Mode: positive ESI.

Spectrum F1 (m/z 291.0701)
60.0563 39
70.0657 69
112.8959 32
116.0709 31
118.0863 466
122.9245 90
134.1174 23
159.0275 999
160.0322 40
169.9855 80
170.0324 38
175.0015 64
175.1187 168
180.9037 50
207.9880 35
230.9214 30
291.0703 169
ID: [M+Na]+ of C10H12N4O5; best candidate, uncertain: Inosine, O=c1nc[nH]c2c1ncn2C1OC(CO)C(O)C1O. Likely class: Purine nucleosides. Estimated probability 0.67. Retention 17 s.
Peak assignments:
  70.0657 C4H8N+
  159.0275 C5H4N4NaO+
  175.0015 C7H4NaO4+
  291.0703 C10H12N4NaO5+ precursor
Possible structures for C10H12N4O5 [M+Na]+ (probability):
  0.67 Inosine, O=c1nc[nH]c2c1ncn2C1OC(CO)C(O)C1O
  0.04 Allopurinol riboside, OCC1OC(n2ncc3c(O)ncnc32)C(O)C1O
  0.29 other

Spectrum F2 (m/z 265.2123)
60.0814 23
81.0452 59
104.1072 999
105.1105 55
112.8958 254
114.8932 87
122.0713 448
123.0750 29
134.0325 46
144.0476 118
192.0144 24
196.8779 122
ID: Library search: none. No confident formula. Small ions: 122.0713 C6H8N3+, 104.1072 C5H14NO+. Retention 17 s.

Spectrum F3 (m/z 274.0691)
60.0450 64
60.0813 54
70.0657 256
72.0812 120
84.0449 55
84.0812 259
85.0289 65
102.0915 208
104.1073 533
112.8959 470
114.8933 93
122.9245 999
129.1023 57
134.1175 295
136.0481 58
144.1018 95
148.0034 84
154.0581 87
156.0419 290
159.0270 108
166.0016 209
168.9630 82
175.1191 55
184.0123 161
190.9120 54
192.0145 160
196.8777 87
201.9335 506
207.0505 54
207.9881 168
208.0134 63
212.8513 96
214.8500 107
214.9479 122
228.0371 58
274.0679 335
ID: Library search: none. No confident formula. Small ions: 134.1175 C6H16NO2+, 104.1073 C5H14NO+, 85.0289 C4H5O2+, 84.0812 C5H10N+, 84.0449 C4H6NO+, 72.0812 C4H10N+, 70.0657 C4H8N+, 60.0813 C3H10N+, 60.0450 C2H6NO+. Retention 18 s.

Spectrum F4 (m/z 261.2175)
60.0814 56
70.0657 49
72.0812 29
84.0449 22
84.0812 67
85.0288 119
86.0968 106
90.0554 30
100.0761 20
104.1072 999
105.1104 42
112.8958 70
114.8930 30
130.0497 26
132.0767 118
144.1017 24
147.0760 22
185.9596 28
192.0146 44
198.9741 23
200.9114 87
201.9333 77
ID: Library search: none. Candidate ion formulas, none certain: C13H29N2O3+ (60% of fragment height). Small ions: 104.1072 C5H14NO+, 86.0968 C5H12N+, 84.0812 C5H10N+, 60.0814 C3H10N+. Retention 18 s.

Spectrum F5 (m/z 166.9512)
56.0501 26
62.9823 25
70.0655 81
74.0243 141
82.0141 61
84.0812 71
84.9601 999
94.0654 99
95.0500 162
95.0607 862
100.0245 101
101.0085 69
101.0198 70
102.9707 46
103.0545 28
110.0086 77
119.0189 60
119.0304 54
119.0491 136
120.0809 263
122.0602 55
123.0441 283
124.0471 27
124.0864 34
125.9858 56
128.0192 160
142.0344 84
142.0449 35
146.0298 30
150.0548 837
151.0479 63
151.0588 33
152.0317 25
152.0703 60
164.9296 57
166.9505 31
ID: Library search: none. No confident formula. Retention 18 s.

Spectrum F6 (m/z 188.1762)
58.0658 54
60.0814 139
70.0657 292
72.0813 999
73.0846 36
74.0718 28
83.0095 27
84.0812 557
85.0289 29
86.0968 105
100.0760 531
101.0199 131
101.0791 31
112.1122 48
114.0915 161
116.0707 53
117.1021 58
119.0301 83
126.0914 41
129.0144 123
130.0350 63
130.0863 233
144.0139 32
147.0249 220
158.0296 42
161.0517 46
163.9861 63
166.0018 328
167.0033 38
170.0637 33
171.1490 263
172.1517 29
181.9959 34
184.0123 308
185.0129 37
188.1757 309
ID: Likely N1-Acetylspermidine, CC(=O)NCCCNCCCCN (C9H21N3O, [M+H]+). Likely class: Carboximidic acids and derivatives. Estimated probability 0.74. Retention 18 s.
Peak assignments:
  58.0658 C3H8N+
  60.0814 C3H10N+
  70.0657 C4H8N+
  72.0813 C4H10N+ (*CCCCN)
  84.0812 C5H10N+
  86.0968 C5H12N+
  100.0760 C5H10NO+ (*CCCNC(C)=O)
  112.1122 C7H14N+
  114.0915 C6H12NO+
  117.1021 C5H13N2O+ (*NCCCNC(C)=O)
  171.1490 C9H19N2O+
  188.1757 C9H22N3O+ precursor
Possible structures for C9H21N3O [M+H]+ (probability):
  0.74 N1-Acetylspermidine, CC(=O)NCCCNCCCCN
  0.03 N8-Acetylspermidine, CC(=O)NCCCCNCCCN
  0.23 other

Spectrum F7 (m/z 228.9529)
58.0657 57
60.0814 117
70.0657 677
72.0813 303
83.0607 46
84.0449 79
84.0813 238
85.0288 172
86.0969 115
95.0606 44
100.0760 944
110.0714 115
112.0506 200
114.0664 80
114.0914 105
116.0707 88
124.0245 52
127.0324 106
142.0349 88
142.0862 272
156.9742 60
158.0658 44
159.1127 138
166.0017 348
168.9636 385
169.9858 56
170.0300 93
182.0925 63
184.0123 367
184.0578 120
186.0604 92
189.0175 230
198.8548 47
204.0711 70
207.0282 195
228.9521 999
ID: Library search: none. No confident formula. Retention 18 s.

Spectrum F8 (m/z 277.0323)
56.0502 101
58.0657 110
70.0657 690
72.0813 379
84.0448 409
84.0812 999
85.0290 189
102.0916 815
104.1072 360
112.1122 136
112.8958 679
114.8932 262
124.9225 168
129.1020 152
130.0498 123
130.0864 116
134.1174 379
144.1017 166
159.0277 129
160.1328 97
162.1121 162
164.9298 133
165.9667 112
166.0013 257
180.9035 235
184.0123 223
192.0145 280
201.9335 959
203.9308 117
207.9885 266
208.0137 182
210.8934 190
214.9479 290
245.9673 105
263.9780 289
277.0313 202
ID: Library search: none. No confident formula. Small ions: 130.0498 C5H8NO3+, 85.0290 C4H5O2+, 84.0448 C4H6NO+, 72.0813 C4H10N+, 70.0657 C4H8N+, 58.0657 C3H8N+, 56.0502 C3H6N+. Retention 19 s.

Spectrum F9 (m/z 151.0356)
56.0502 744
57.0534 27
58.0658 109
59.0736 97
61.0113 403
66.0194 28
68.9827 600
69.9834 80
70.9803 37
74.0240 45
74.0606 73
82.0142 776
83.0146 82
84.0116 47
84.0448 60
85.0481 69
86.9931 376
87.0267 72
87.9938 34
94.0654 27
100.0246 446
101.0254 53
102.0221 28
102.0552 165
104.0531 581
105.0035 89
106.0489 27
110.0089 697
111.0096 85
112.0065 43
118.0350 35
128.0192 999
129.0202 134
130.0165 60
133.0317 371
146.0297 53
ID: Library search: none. No confident formula. Small ions: 84.0448 C4H6NO+. Retention 19 s.

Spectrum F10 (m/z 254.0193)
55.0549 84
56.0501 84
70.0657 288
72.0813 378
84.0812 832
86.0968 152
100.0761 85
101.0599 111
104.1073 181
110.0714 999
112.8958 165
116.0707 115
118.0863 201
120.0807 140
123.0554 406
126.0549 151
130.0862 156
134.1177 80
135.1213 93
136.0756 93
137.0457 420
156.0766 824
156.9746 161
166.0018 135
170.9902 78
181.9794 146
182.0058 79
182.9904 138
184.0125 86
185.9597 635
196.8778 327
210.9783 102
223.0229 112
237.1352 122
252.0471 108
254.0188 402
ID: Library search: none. No confident formula. Retention 19 s.

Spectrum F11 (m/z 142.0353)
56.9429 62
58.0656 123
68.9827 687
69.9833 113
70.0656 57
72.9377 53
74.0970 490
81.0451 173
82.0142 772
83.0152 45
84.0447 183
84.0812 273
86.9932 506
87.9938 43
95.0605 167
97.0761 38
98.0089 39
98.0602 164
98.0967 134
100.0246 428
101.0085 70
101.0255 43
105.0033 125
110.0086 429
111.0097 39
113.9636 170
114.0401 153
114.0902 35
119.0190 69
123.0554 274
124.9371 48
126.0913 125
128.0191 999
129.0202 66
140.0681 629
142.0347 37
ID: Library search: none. No confident formula. Losses from the precursor: CO to 114.0401, CH4O to 110.0086, C2H2O to 100.0246, C2H4O2 to 82.0142. Retention 19 s.

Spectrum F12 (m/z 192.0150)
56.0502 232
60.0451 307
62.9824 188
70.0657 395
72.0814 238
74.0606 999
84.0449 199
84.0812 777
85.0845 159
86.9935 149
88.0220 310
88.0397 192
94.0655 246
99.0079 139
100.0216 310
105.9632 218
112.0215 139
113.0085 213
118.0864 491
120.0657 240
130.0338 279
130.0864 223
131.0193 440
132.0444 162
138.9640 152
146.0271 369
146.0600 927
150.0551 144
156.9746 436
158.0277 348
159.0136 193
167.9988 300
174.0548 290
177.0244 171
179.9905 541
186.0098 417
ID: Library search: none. No confident formula. Losses from the precursor: H2S to 158.0277. Small ions: 88.0397 C3H6NO2+. Retention 20 s.

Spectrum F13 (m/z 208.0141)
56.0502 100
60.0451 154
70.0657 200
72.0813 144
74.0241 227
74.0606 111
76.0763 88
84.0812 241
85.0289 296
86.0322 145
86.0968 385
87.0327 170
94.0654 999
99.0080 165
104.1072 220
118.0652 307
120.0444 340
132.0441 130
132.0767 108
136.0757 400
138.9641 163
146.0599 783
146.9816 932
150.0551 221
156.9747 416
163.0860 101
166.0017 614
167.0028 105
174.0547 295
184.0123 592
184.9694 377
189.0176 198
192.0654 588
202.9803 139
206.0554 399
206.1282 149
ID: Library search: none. No confident formula. Small ions: 99.0080 C4H3O3+, 74.0241 C2H4NO2+, 60.0451 C2H6NO+, 56.0502 C3H6N+. Retention 20 s.

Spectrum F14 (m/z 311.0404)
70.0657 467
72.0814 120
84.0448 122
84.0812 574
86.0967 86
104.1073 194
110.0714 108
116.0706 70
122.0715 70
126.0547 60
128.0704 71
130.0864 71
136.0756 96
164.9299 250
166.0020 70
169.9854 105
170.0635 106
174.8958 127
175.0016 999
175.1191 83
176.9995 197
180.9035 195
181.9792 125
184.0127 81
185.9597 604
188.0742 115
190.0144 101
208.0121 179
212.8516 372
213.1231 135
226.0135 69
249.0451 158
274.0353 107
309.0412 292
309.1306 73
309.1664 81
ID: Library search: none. No confident formula. Small ions: 110.0714 C5H8N3+, 104.1073 C5H14NO+, 86.0967 C5H12N+, 84.0812 C5H10N+, 84.0448 C4H6NO+, 72.0814 C4H10N+, 70.0657 C4H8N+. Retention 20 s.

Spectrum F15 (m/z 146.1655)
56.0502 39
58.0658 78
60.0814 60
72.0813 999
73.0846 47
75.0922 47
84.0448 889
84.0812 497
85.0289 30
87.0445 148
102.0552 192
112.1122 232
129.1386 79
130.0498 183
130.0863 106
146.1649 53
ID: Best structure, with high confidence: spermidine, NCCCCNCCCN (C7H19N3, [M+H]+). Much of the strong signal is not assigned to this ion. Retention 20 s.

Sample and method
Organism or sample type: Mus musculus
MS platform: Q Exactive Plus
Time: 10 days of treatment
Health: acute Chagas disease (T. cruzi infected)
Material: large intestine tissue
Intestine segment position: B
Treatment: vehicle
Data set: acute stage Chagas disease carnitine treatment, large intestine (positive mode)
